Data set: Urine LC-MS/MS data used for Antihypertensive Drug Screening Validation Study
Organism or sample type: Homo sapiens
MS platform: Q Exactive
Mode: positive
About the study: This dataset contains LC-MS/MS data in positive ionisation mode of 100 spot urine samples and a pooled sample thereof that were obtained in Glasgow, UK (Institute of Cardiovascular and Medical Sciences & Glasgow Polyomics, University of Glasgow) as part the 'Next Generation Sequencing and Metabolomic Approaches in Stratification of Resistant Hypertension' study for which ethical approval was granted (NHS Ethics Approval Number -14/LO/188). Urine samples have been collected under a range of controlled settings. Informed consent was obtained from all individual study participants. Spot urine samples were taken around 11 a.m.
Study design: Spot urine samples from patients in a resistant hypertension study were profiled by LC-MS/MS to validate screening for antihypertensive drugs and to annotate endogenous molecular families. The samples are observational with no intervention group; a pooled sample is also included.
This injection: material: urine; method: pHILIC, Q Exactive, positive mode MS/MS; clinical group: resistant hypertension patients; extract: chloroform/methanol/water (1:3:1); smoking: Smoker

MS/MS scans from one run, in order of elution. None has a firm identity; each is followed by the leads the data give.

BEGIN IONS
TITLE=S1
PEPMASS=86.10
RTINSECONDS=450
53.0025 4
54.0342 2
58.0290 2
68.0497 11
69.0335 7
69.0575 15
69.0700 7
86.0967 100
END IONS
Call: Unknown.

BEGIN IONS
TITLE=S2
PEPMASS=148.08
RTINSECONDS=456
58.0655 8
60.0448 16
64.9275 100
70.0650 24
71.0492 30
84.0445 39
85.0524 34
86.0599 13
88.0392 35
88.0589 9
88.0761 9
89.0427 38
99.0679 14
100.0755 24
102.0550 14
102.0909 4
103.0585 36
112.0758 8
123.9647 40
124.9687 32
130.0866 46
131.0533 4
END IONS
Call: Fragments with one fitting formula: 100.0755 C5H10NO+, 88.0761 C4H10NO+, 86.0599 C4H8NO+, 71.0492 C4H7O+, 70.0650 C4H8N+, 60.0448 C2H6NO+, 58.0655 C3H8N+. Commonly read as 70.0650 (proline immonium), though other structures fit.

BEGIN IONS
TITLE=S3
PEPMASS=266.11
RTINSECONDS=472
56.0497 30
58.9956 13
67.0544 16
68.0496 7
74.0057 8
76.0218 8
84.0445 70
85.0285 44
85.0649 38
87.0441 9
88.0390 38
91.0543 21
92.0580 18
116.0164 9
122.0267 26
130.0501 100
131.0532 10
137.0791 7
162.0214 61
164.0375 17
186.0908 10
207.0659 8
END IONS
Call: Fragments with one fitting formula: 130.0501 C5H8NO3+, 88.0390 C3H6NO2+, 87.0441 C4H7O2+, 85.0649 C5H9O+, 85.0285 C4H5O2+, 84.0445 C4H6NO+, 68.0496 C4H6N+, 67.0544 C5H7+, 56.0497 C3H6N+. Commonly read as 84.0445 (glutamate or glutamine fragment), though other structures fit.

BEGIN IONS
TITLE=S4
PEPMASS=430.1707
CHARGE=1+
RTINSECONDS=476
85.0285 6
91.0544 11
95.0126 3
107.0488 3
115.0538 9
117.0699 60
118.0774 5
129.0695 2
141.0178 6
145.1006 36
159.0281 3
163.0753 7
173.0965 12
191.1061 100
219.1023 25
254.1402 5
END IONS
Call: Fragments with one fitting formula: 117.0699 C9H9+, 115.0538 C9H7+, 91.0544 C7H7+, 85.0285 C4H5O2+.

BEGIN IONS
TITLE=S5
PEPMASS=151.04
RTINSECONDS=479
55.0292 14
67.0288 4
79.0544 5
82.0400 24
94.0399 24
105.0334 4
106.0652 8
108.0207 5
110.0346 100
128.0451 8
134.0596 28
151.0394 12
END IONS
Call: Fragments with one fitting formula: 79.0544 C6H7+, 55.0292 C2H3N2+.

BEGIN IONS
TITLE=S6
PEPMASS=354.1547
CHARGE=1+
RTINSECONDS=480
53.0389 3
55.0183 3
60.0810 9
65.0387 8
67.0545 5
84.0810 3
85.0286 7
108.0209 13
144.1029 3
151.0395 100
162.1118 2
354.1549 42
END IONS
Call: Fragments with one fitting formula: 85.0286 C4H5O2+, 65.0387 C5H5+, 60.0810 C3H10N+.

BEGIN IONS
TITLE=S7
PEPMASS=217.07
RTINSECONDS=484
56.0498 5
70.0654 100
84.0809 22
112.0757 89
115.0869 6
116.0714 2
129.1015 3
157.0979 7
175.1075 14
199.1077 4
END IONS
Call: Fragments with one fitting formula: 112.0757 C6H10NO+, 70.0654 C4H8N+. Commonly read as 70.0654 (proline immonium), though other structures fit.

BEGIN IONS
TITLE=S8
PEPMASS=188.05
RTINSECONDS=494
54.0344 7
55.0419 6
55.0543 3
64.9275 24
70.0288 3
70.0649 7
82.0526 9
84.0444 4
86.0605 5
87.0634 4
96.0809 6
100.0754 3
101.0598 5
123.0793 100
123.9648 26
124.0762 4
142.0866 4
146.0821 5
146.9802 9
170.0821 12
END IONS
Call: Fragments with one fitting formula: 101.0598 C5H9O2+, 96.0809 C6H10N+, 86.0605 C4H8NO+, 70.0649 C4H8N+.
